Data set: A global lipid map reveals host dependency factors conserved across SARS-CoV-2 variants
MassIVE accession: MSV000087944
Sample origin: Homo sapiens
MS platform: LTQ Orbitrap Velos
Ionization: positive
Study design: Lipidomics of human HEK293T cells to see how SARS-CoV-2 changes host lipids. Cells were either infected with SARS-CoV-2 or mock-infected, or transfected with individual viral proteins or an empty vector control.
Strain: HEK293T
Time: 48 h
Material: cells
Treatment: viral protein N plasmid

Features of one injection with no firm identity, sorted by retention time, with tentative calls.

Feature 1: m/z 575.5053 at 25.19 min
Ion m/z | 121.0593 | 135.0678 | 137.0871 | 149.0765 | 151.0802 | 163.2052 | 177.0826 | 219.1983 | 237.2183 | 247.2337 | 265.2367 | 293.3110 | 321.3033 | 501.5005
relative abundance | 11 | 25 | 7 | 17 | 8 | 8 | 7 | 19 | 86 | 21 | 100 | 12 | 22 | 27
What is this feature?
Tentative composition C37H67O4+. This scan alone may not settle the call. Some main peaks are unassigned, so the spectrum may be mixed.

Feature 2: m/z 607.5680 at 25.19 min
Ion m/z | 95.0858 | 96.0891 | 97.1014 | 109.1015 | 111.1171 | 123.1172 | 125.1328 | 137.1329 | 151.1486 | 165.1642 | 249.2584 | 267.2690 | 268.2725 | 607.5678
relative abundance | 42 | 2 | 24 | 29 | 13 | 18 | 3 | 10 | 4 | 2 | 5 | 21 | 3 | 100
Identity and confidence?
Ion formula C39H75O4+; adduct and structure open. Class: Glycerolipids.
Peak formulas, by exact mass: 607.5678 C39H75O4+ precursor; 267.2690 C18H35O+; 249.2584 C18H33+; 165.1642 C12H21+; 151.1486 C11H19+; 137.1329 C10H17+; 125.1328 C9H17+; 123.1172 C9H15+; 111.1171 C8H15+; 109.1015 C8H13+; 97.1014 C7H13+; 95.0858 C7H11+

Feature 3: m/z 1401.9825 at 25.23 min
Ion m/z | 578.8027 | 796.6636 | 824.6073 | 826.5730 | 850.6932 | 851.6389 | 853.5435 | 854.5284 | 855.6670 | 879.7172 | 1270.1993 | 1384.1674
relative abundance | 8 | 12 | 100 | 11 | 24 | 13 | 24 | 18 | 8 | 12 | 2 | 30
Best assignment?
Tentative composition C77H143O17P2+. This ion alone may not settle the call. Some main peaks are unassigned, so the spectrum may be mixed.

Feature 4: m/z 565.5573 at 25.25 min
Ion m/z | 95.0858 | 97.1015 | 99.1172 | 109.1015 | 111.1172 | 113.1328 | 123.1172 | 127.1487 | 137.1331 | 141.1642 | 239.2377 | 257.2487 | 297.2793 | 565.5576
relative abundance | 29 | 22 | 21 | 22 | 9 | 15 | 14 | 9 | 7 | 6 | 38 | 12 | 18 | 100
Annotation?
Tentative composition C37H73O3+. This ion alone may not settle the call.
Peak formulas, by exact mass: 565.5576 C37H73O3+ precursor; 297.2793 C19H37O2+; 257.2487 C16H33O2+; 239.2377 C16H31O+; 141.1642 C10H21+; 137.1331 C10H17+; 127.1487 C9H19+; 123.1172 C9H15+; 113.1328 C8H17+; 111.1172 C8H15+; 109.1015 C8H13+; 99.1172 C7H15+; 97.1015 C7H13+; 95.0858 C7H11+

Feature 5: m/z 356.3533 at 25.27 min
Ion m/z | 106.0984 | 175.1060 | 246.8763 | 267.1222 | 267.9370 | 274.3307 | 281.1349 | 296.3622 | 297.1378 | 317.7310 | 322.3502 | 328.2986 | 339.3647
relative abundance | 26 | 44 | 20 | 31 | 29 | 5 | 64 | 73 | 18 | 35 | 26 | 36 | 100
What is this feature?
Tentative composition C22H46NO2+. Some main peaks are unassigned, so the spectrum may be mixed.

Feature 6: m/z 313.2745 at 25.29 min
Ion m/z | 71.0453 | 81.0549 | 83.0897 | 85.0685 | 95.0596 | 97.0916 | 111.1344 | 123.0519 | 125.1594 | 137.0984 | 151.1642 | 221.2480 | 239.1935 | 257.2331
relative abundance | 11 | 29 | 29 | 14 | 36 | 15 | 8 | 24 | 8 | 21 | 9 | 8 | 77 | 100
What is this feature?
Tentative composition C19H37O3+. This scan alone may not settle the call. Some main peaks are unassigned, so the spectrum may be mixed.

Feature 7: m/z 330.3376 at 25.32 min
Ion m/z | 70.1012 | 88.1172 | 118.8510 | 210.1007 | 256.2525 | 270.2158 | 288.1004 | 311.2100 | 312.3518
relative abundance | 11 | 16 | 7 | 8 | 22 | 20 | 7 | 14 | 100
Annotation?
Tentative composition C20H44NO2+. Some main peaks are unassigned, so the spectrum may be mixed.

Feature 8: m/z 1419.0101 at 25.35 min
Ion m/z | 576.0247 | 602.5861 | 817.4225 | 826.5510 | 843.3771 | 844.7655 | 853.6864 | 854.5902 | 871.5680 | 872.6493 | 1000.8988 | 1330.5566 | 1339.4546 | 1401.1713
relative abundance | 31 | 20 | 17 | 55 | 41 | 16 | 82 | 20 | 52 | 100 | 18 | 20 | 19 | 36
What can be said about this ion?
Tentative composition C77H146NO17P2+. Some main peaks are unassigned, so the spectrum may be mixed.

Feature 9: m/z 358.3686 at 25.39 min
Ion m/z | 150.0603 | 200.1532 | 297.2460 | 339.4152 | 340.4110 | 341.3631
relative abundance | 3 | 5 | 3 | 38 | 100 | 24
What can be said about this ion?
Tentative composition C22H48NO2+. Some main peaks are unassigned, so the spectrum may be mixed.

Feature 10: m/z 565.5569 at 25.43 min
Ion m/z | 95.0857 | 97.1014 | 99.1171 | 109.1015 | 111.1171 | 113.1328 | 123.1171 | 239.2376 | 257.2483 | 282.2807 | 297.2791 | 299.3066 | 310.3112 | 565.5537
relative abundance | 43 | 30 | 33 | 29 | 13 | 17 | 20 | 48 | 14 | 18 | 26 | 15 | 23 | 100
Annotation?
Ranked ion formulas (unconfirmed): C37H73O3+ 0.44. Fragments with one fitting formula: 123.1171 C9H15+, 113.1328 C8H17+, 111.1171 C8H15+, 109.1015 C8H13+, 99.1171 C7H15+, 97.1014 C7H13+, 95.0857 C7H11+.

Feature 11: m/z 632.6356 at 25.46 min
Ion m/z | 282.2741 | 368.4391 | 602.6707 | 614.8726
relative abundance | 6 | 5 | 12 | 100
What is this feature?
Reads as inorganic or metal-containing ion.

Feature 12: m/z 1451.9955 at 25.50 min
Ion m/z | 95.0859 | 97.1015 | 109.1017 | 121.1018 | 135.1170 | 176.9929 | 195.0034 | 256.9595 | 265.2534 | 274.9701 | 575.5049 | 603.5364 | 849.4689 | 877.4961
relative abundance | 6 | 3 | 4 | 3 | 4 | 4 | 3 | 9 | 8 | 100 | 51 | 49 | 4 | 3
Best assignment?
Likely formula C79H146O17P2 ([M+Na]+, ion C79H146NaO17P2+). Class: Glycerophospholipids.
Peak formulas, by exact mass: 274.9701 C3H10NaO9P2+; 265.2534 C18H33O+; 256.9595 C3H8NaO8P2+; 95.0859 C7H11+

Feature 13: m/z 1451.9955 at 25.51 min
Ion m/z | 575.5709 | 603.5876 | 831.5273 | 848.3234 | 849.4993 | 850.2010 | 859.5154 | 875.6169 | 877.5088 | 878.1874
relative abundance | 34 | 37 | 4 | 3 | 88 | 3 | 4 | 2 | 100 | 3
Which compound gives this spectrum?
Tentative composition C79H146NaO17P2+. This scan alone may not settle the call. Some main peaks are unassigned, so the spectrum may be mixed.

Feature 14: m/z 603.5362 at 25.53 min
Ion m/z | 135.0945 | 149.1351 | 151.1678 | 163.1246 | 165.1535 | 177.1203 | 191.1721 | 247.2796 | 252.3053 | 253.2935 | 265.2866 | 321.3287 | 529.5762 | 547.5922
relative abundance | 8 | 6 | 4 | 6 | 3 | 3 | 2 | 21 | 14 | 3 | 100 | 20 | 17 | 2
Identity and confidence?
Tentative composition C39H71O4+.

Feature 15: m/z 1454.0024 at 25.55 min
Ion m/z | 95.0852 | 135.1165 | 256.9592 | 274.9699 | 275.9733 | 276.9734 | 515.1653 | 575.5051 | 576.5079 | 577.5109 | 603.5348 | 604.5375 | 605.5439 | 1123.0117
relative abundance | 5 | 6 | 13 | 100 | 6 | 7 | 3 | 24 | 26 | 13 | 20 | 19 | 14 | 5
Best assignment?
Tentative composition C79H146NaO17P2+. The selected precursor is its M+2 isotope peak.

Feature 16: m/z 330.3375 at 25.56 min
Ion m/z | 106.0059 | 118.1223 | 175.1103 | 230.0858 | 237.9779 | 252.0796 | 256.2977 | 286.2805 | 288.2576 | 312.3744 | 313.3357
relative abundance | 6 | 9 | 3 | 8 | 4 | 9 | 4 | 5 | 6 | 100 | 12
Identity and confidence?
Tentative composition C20H44NO2+. Some main peaks are unassigned, so the spectrum may be mixed.

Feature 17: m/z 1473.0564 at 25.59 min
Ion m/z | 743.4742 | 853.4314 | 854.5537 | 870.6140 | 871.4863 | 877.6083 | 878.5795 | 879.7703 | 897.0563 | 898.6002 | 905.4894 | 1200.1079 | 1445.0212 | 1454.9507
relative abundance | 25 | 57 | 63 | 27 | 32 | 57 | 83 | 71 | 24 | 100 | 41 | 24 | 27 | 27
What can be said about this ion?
Tentative composition C81H152NO17P2+. Some main peaks are unassigned, so the spectrum may be mixed.

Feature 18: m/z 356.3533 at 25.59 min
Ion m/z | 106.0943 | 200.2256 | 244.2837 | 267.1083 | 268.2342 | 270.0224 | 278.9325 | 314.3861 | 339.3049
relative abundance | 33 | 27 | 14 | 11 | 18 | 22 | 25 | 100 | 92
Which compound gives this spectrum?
Tentative composition C22H46NO2+. Some main peaks are unassigned, so the spectrum may be mixed.

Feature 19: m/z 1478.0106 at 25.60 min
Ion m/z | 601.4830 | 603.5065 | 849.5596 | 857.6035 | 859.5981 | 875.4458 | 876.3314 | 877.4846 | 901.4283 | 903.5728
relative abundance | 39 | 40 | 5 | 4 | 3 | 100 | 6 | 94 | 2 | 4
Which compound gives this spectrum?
Tentative composition C81H148NaO17P2+. This scan alone may not settle the call. Some main peaks are unassigned, so the spectrum may be mixed.

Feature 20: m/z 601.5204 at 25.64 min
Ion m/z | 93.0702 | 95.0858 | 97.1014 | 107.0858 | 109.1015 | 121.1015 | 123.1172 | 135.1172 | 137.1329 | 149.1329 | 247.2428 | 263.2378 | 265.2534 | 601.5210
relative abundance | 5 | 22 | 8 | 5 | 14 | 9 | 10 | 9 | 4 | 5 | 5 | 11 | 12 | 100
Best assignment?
Tentative composition C39H69O4+.
Peak formulas, by exact mass: 601.5210 C39H69O4+ precursor; 265.2534 C18H33O+; 263.2378 C18H31O+; 247.2428 C18H31+; 149.1329 C11H17+; 137.1329 C10H17+; 135.1172 C10H15+; 123.1172 C9H15+; 121.1015 C9H13+; 109.1015 C8H13+; 107.0858 C8H11+; 97.1014 C7H13+; 95.0858 C7H11+; 93.0702 C7H9+

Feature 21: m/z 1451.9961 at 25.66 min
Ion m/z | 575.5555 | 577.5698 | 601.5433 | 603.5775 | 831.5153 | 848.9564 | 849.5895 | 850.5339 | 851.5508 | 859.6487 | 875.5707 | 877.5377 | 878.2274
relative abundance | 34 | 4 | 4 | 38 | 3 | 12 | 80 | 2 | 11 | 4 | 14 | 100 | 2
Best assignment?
Tentative composition C79H146NaO17P2+. This scan alone may not settle the call. Some main peaks are unassigned, so the spectrum may be mixed.

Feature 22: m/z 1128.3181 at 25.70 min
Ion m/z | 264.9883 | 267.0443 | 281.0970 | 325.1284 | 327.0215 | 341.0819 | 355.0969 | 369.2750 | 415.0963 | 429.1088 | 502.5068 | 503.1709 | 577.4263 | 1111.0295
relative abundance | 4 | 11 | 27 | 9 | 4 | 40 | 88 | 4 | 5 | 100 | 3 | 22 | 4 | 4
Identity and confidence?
Reads as siloxane background ion. This scan alone may not settle the call.

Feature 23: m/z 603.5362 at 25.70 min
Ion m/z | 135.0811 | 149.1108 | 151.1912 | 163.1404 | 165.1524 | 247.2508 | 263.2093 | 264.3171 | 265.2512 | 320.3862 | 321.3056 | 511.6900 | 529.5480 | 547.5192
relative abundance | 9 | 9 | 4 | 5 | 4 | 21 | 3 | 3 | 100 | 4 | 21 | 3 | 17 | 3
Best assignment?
Tentative composition C39H71O4+.

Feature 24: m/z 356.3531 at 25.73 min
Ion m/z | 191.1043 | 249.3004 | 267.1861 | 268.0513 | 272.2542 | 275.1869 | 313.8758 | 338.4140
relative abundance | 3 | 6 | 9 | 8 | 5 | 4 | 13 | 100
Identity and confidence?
Ion formula C22H46NO2+; adduct and structure open. This scan alone may not settle the call. Some main peaks are unassigned, so the spectrum may be mixed.

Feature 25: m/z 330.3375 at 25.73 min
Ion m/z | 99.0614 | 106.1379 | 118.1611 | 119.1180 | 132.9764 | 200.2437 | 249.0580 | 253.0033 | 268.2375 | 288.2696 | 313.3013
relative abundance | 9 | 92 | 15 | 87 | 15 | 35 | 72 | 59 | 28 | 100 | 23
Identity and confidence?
Likely formula C20H40O2 ([M+NH4]+, ion C20H44NO2+). Some main peaks are unassigned, so the spectrum may be mixed.

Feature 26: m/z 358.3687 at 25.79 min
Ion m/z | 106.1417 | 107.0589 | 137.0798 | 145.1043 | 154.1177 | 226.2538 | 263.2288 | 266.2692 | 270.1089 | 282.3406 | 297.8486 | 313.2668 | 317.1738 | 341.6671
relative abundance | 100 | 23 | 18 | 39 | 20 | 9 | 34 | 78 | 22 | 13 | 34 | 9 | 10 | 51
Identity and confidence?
Tentative composition C22H48NO2+. Some main peaks are unassigned, so the spectrum may be mixed.

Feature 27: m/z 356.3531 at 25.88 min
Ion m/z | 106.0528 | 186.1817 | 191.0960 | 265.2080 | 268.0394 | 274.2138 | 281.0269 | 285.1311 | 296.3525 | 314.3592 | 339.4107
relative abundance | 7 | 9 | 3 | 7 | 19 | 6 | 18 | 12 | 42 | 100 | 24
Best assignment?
Tentative composition C22H46NO2+. Some main peaks are unassigned, so the spectrum may be mixed.

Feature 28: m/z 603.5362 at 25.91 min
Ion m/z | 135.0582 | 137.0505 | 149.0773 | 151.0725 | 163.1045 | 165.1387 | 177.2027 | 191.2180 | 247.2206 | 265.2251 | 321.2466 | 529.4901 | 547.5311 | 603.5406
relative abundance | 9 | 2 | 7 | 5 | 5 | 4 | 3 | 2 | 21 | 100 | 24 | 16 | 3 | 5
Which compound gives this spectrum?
Tentative composition C39H71O4+. This scan alone may not settle the call. Some main peaks are unassigned, so the spectrum may be mixed.

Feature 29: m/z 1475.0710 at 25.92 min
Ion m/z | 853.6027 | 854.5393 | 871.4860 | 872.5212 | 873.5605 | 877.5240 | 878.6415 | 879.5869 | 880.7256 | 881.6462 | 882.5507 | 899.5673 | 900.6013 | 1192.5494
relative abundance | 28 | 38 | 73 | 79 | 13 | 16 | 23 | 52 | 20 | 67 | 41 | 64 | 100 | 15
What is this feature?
Tentative composition C81H154NO17P2+. Some main peaks are unassigned, so the spectrum may be mixed.
